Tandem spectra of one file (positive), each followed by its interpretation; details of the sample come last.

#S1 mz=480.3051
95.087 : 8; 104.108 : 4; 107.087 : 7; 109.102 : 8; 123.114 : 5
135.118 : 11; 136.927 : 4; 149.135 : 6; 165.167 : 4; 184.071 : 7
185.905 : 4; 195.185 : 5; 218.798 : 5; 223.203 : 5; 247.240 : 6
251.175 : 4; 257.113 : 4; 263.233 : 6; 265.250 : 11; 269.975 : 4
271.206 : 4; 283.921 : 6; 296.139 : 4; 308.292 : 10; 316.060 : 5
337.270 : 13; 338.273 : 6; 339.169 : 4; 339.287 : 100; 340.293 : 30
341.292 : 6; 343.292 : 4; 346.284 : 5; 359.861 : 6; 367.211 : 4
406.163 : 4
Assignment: Ion formula C23H47NO7P+; adduct and structure open. Class: Glycerophospholipids. A better scan would help confirm this. Confidence 0.97. Retention 8.7 min.
Annotated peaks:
339.287 = C21H39O3+
308.292 = C20H38NO+
265.250 = C18H33O+
257.113 = C9H22O6P+
251.175 = C12H28O3P+
247.240 = C18H31+
135.118 = C10H15+
104.108 = C5H14NO+

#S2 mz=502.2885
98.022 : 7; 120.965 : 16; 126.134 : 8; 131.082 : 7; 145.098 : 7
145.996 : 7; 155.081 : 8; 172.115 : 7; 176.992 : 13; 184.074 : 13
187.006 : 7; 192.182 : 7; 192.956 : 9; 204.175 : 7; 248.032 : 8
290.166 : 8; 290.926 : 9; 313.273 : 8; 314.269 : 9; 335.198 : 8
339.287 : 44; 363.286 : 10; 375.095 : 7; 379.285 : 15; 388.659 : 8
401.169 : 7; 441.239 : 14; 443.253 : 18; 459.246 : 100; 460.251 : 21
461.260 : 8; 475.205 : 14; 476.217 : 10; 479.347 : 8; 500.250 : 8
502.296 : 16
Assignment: C23H46NNaO7P+; most likely C23H46NO7P as [M+Na]+. No structure assigned. Class: Glycerophospholipids. Confidence 0.98. Retention 8.9 min.
Annotated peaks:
461.260 = C21H43NaO7P+ loss of C2H3N
459.246 = C21H41NaO7P+ loss of C2H5N
441.239 = C21H39NaO6P+ loss of C2H7NO
401.169 = C17H31NaO7P+
363.286 = C21H40NaO3+
314.269 = C18H36NO3+
313.273 = C19H37O3+
204.175 = C14H22N+
176.992 = C3H7NaO5P+
145.996 = C2H6NNaO3P+

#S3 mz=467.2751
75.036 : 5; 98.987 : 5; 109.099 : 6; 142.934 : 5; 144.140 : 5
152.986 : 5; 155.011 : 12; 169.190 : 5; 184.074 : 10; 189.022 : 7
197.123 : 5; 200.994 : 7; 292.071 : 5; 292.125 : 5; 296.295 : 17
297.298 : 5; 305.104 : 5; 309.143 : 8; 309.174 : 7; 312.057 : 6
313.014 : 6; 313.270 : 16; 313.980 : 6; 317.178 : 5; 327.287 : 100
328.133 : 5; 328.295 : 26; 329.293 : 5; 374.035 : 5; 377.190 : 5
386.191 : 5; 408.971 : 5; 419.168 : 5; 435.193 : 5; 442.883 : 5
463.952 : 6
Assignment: Best ion formula, uncertain: C22H44O8P+. Class: Glycerophospholipids. Confidence 0.69. Retention 9.0 min.
Annotated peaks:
327.287 = C20H39O3+
200.994 = C7H6O5P+
155.011 = C3H8O5P+

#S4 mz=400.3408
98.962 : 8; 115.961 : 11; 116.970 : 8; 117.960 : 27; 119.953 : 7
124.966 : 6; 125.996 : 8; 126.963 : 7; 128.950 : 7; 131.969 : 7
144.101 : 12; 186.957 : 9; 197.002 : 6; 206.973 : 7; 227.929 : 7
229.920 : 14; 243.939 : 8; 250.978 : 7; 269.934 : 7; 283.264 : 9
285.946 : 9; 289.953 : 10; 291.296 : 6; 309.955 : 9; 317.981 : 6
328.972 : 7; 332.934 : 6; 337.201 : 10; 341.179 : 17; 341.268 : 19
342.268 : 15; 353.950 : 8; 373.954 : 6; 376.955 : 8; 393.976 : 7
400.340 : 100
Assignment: Best ion formula, uncertain: C23H46NO4+. Retention 9.1 min.

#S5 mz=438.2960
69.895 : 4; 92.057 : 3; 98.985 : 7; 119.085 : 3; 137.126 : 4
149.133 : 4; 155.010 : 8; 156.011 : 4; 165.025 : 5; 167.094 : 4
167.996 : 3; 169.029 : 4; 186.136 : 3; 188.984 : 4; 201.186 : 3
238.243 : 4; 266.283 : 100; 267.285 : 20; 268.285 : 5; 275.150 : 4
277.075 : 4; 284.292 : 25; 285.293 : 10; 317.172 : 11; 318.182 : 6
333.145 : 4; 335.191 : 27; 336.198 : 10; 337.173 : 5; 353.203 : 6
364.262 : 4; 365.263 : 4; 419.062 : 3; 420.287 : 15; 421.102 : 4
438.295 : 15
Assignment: Likely the lipid LPE O-16:1 (C21H44NO6P, [M+H]+). Confidence 0.76. Retention 8.8 min.
Annotated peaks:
438.295 = C21H45NO6P+ (precursor)
420.287 = C21H43NO5P+ loss of H2O
364.262 = C18H39NO4P+ loss of C3H6O2
266.283 = C18H36N+
155.010 = C3H8O5P+
98.985 = H4O4P+

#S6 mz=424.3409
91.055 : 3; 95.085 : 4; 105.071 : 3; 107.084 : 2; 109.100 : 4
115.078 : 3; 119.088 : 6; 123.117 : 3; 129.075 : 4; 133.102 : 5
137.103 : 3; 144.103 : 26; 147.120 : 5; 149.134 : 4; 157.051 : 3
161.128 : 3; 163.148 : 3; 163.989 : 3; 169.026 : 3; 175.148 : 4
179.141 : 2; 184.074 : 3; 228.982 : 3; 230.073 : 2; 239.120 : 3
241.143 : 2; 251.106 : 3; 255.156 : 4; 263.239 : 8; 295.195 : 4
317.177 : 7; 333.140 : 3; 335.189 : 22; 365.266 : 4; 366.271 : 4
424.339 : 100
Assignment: Best ion formula, uncertain: C25H46NO4+. Retention 8.9 min.

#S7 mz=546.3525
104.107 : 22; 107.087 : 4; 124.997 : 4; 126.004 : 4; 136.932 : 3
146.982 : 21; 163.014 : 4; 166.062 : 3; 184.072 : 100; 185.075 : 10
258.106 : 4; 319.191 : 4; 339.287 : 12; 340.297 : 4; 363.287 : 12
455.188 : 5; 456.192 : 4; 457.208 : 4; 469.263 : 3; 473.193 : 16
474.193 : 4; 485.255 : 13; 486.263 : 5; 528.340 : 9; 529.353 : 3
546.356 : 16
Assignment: A weak lead: LPC 20:3, C28H52NO7P, [M+H]+. Confidence 0.68. Retention 8.8 min.
Annotated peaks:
546.356 = C28H53NO7P+ (precursor)
528.340 = C28H51NO6P+ loss of H2O
363.287 = C23H39O3+
339.287 = C21H39O3+
184.072 = C5H15NO4P+
146.982 = C4H4O4P+
104.107 = C5H14NO+

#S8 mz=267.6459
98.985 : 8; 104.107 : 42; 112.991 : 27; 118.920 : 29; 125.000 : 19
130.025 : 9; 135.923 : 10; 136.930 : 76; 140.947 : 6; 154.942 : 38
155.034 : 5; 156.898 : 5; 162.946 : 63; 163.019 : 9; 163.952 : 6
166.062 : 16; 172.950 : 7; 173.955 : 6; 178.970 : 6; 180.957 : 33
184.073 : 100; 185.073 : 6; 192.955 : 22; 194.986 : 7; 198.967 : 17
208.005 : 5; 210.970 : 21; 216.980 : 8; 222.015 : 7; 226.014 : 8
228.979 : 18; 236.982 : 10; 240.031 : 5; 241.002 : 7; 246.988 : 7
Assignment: Likely inorganic or metal-containing ion. A better scan would help confirm this. Confidence 0.77. Retention 8.7 min.

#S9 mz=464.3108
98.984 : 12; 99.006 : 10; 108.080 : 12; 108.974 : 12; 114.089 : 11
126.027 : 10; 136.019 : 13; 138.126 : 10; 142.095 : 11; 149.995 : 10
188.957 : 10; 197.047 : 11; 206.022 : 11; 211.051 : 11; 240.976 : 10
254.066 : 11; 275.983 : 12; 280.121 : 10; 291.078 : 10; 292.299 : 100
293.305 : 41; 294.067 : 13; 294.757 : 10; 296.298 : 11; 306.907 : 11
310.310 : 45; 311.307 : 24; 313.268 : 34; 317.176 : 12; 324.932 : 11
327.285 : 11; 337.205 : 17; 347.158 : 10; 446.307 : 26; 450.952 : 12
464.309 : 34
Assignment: Best ion formula, uncertain: C23H47NO6P+. Retention 9.1 min.

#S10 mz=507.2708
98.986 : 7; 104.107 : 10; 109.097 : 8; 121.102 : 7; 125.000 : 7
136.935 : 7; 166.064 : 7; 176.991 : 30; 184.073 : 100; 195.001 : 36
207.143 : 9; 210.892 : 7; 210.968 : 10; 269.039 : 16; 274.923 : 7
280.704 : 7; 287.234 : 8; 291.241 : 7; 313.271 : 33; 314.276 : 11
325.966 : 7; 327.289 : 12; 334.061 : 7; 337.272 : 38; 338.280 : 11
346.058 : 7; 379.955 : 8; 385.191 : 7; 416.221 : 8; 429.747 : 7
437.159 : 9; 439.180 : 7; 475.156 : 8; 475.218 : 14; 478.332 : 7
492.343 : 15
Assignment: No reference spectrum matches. No confident formula. Small ions: 121.102 C9H13+, 104.107 C5H14NO+. Retention 9.0 min.

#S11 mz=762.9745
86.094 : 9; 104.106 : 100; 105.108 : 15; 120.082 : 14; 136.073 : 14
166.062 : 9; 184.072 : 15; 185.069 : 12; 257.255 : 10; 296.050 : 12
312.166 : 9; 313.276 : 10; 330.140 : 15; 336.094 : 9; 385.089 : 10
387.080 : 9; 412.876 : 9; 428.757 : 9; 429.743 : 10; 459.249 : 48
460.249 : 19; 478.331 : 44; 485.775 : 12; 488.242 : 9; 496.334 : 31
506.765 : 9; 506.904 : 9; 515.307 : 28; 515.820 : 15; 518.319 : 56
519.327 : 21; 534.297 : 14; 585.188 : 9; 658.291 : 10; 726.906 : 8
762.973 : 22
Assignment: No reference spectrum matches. No confident formula. Small ions: 120.082 C8H10N+, 104.106 C5H14NO+. Possible markers: 104.106 (choline). Retention 8.7 min.

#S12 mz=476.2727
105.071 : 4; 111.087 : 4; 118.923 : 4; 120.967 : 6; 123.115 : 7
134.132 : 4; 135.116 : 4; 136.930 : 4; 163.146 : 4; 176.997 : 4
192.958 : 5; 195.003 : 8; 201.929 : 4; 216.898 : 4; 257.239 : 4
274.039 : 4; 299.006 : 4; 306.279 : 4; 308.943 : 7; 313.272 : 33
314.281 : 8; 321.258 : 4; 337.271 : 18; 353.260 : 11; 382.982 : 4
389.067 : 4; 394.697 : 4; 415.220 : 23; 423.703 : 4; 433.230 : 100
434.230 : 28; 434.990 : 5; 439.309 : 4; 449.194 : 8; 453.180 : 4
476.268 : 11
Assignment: A weak lead: LPE 16:0, C21H44NO7P, [M+Na]+. Confidence 0.64. Retention 8.6 min.
Annotated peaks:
476.268 = C21H44NNaO7P+ (precursor)
434.230 = C18H38NNaO7P+ loss of C3H6
433.230 = C19H39NaO7P+ loss of C2H5N
415.220 = C19H37NaO6P+ loss of C2H7NO
337.271 = C19H38NaO3+
313.272 = C19H37O3+
306.279 = C20H36NO+
195.003 = C3H9NaO6P+
120.967 = C2H2O4P+

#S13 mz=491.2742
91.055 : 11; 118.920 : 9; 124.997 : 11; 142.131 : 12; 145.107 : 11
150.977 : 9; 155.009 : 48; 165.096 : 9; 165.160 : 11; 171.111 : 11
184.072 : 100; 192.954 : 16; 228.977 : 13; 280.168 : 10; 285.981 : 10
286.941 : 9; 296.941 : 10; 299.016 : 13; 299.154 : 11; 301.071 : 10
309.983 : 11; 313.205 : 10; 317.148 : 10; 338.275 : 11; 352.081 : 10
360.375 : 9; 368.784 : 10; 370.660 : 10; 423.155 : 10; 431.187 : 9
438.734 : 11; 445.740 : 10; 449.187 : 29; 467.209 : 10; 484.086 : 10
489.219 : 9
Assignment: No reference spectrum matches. No confident formula. Small ions: 145.107 C5H13N4O+, 91.055 C7H7+. Retention 8.8 min.

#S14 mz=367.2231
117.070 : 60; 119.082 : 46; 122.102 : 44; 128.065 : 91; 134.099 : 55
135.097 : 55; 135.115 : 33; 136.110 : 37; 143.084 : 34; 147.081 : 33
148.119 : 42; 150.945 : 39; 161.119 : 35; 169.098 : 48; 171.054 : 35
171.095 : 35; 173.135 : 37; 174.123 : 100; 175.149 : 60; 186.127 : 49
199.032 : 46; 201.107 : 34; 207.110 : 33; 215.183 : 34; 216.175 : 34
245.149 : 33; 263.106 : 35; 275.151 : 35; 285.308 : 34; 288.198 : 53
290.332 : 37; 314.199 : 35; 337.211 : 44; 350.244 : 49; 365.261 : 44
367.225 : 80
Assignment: Best ion formula, uncertain: C22H32NaO3+. Much of the strong signal is not assigned to this ion. Retention 9.2 min.

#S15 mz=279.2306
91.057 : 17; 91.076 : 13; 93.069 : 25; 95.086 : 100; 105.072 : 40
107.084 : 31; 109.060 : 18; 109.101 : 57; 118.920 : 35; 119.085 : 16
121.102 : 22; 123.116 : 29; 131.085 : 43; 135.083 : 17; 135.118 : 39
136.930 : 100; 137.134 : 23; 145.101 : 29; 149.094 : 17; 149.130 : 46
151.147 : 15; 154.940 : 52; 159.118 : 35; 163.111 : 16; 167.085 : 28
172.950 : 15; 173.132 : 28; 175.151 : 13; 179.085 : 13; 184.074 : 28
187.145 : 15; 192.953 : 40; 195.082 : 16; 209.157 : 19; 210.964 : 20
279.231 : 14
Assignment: Ion formula C18H31O2+; adduct and structure open. Much of the strong signal is not assigned to this ion. Retention 8.8 min.

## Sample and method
Sample origin: Mus musculus
MS platform: maXis
Preparation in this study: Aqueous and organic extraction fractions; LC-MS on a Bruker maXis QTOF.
Extract: aqueous
Dataset: Mouse dataset
Tags: Mouse
